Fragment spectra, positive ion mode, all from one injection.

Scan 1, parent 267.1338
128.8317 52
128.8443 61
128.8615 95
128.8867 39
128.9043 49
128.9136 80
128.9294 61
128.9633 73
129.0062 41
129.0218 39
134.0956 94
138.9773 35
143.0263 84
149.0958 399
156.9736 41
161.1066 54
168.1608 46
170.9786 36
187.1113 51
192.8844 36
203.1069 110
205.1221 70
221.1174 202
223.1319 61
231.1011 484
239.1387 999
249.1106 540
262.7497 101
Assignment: Losses from the precursor: CO to 239.1387. Tentative composition C13H19N2O4+. Another ion of the same compound would help confirm this. Retention time: 371 s.

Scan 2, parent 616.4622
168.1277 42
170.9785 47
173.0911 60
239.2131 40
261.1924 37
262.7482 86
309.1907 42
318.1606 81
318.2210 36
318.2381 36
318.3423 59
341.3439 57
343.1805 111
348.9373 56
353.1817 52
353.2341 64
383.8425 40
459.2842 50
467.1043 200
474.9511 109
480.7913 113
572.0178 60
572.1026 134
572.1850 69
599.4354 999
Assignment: Losses from the precursor: NH3 to 599.4354. Retention time: 637 s.

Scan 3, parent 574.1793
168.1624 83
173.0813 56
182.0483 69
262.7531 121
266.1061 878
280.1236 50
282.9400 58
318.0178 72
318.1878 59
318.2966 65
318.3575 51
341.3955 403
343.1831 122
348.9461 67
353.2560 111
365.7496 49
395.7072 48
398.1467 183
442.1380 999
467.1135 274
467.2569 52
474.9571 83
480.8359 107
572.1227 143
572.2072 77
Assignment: Losses from the precursor: C5H8O4 to 442.1380, C6H8O6 to 398.1467. Retention time: 341 s.

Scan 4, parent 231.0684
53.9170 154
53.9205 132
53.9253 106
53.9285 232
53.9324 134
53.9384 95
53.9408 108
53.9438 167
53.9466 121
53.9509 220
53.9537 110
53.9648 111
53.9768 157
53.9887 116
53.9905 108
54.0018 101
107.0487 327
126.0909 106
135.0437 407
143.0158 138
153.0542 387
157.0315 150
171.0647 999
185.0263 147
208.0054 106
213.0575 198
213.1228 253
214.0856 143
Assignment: Losses from the precursor: H2O to 213.0575, C2H6O to 185.0263. Tentative composition C10H15O4S+. The call may need more than this one scan. Estimated probability 0.71. Retention time: 299 s.

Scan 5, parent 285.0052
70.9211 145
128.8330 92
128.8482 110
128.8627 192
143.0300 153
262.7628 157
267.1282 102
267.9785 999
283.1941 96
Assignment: Losses from the precursor: NH3 to 267.9785. Tentative formulas, best first: C11H14BrN2S+ (score 0.08, explains 26%). Retention time: 335 s.

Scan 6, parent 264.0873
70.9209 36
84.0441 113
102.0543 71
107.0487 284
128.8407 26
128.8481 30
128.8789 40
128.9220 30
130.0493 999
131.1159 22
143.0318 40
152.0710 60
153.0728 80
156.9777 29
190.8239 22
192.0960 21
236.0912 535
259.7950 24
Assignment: Losses from the precursor: CO to 236.0912. Likely formula C13H13NO5 ([M+H]+, ion C13H14NO5+). Class: Carboxylic acids and derivatives. Estimated probability 0.71. Retention time: 164 s.
Structure candidates for C13H13NO5 [M+H]+, most likely first: O=C(O)C1CCC(=O)N1C(=O)Cc1ccc(O)cc1 (in silico): 0.15 | something else: 0.85

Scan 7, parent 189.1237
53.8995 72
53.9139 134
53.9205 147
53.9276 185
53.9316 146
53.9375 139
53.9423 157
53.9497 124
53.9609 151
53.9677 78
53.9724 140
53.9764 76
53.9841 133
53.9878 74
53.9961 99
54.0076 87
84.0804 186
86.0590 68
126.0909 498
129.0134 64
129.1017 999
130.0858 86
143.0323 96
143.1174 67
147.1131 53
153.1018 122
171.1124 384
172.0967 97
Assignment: Losses from the precursor: H2O to 171.1124, 2 H2O to 153.1018, C2H4O2 to 129.1017. [M+H]+ of C8H16N2O3; best candidate, uncertain: N-alpha-acetyllysine, CC(=O)NC(CCCCN)C(=O)O. Retention time: 60 s.

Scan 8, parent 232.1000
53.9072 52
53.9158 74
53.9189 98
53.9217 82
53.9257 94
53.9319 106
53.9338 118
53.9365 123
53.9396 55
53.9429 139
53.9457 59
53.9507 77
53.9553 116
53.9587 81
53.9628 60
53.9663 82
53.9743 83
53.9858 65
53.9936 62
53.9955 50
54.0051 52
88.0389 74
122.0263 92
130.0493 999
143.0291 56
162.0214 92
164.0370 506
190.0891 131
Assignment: Losses from the precursor: C2H2O to 190.0891, C5H8 to 164.0370. Peaks explained: 190.0891 C8H16NO2S+, 164.0370 C5H10NO3S+, 162.0214 C5H8NO3S+, 130.0493 C5H8NO3+. Tentative composition C10H18NO3S+. Estimated probability 0.67. Retention time: 303 s.

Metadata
Organism or sample type: Homo sapiens
MS platform: LTQ Orbitrap
Sample: time: 360 min; method: positive ionization, DDA, LTQ Orbitrap; treatment: bilberry (Vaccinium myrtillus) supplement; material: urine
Dataset: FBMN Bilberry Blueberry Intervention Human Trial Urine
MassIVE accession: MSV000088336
